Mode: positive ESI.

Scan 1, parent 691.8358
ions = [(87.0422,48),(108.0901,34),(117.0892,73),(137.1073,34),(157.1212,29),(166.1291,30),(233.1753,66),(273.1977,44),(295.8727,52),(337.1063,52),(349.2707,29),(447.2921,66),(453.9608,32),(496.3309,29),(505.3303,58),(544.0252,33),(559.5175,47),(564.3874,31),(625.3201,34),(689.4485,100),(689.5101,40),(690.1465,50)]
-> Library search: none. No confident formula. By mass alone: 157.1212 C9H17O2+. It comes off at 635 s.

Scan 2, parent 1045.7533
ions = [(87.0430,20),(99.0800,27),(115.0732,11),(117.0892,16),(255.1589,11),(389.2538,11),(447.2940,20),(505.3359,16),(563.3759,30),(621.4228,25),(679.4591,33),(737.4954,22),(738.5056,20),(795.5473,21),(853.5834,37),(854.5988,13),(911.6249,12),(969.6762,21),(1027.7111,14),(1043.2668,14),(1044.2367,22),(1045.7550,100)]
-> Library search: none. No confident formula. By mass alone: 99.0800 C6H11O+, 87.0430 C4H7O2+. It comes off at 636 s.

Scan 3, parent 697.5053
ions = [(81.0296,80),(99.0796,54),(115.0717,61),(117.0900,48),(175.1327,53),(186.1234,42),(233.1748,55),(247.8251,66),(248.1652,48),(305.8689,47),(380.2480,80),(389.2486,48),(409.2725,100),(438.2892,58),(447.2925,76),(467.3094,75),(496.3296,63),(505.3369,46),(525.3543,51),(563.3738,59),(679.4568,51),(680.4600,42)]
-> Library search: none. No confident formula. By mass alone: 117.0900 C6H13O2+, 99.0796 C6H11O+. It comes off at 637 s.

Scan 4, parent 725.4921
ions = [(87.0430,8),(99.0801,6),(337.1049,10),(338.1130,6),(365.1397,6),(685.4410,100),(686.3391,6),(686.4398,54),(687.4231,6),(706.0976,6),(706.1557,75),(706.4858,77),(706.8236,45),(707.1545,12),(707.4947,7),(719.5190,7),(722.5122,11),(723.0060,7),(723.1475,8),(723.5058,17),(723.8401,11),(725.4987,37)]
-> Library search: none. No confident formula. By mass alone: 99.0801 C6H11O+, 87.0430 C4H7O2+. It comes off at 639 s.

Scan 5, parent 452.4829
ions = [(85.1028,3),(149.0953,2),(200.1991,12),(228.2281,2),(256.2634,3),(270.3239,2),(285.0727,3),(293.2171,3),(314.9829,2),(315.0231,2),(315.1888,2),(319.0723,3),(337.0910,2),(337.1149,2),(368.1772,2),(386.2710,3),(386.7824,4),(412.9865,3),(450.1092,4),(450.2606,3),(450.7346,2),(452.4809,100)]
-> Best ion formula, uncertain: C30H62NO+. This scan alone may not settle the call. It comes off at 641 s.

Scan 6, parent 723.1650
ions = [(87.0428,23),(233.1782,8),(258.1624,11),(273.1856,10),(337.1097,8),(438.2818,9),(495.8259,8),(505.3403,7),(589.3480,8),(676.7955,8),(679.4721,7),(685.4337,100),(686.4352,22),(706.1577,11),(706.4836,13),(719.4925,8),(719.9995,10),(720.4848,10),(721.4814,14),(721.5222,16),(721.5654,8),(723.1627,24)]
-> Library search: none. No confident formula. By mass alone: 87.0428 C4H7O2+. It comes off at 641 s.

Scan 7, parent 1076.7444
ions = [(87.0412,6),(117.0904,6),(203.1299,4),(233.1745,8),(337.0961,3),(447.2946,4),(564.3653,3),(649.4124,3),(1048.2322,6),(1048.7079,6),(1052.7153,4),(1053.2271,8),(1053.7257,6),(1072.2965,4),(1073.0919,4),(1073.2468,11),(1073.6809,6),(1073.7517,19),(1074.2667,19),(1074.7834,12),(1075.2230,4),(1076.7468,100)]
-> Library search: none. No confident formula. Precursor loses C2H4 to 1048.7079. By mass alone: 117.0904 C6H13O2+. It comes off at 647 s.

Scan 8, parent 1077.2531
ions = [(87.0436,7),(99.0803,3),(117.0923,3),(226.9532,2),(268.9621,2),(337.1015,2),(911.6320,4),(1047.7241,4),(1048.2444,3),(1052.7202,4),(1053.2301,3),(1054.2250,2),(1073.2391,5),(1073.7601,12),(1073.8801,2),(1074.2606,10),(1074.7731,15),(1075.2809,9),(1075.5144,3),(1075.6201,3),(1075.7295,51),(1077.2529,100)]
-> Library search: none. No confident formula. By mass alone: 99.0803 C6H11O+, 87.0436 C4H7O2+. It comes off at 648 s.

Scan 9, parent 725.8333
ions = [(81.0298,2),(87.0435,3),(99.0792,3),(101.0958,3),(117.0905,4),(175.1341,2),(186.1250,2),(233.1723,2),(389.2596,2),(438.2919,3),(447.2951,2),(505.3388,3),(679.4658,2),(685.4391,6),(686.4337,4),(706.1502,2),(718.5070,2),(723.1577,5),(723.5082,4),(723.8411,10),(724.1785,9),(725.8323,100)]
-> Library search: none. No confident formula. By mass alone: 117.0905 C6H13O2+, 101.0958 C6H13O+, 87.0435 C4H7O2+. It comes off at 649 s.

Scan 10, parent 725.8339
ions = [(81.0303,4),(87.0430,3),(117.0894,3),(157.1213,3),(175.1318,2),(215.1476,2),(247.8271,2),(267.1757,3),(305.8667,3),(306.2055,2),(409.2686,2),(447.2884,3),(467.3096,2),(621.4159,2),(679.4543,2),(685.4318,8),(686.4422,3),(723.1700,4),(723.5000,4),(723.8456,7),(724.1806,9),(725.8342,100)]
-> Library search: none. No confident formula. By mass alone: 157.1213 C9H17O2+, 87.0430 C4H7O2+. It comes off at 650 s.

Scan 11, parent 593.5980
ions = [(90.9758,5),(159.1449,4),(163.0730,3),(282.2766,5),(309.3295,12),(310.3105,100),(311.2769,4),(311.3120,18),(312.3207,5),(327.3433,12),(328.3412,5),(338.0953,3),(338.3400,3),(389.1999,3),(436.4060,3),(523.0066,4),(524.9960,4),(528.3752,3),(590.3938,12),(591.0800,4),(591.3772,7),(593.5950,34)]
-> Ion C38H77N2O2+, likely [M+H]+ of C38H76N2O2; structure open. It comes off at 653 s.

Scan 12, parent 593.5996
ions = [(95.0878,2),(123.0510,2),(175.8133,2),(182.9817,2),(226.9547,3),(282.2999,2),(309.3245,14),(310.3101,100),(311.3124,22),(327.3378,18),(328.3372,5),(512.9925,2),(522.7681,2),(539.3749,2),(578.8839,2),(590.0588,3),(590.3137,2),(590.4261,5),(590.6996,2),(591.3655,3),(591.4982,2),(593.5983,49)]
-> Best ion formula, uncertain: C38H77N2O2+. This scan alone may not settle the call. It comes off at 654 s.

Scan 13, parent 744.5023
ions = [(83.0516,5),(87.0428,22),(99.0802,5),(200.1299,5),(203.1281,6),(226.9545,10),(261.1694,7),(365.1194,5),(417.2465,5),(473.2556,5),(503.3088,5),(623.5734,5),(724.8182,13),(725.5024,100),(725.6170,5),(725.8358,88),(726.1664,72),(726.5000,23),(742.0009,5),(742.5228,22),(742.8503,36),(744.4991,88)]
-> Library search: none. No confident formula. By mass alone: 99.0802 C6H11O+, 87.0428 C4H7O2+. It comes off at 656 s.

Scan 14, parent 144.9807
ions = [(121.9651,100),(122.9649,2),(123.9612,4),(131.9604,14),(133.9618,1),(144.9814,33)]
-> Reads as inorganic or metal-containing ion. Estimated probability 0.80. It comes off at 661 s.

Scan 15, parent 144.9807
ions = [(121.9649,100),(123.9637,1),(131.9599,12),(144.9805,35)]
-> Reads as inorganic or metal-containing ion. Estimated probability 0.80. It comes off at 661 s.

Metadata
Species: Homo sapiens
Acquired on: maXis
Sample metadata: material: feces
Title: Danone fermentation study
Tags: fecal, fermentation, fermented foods
MassIVE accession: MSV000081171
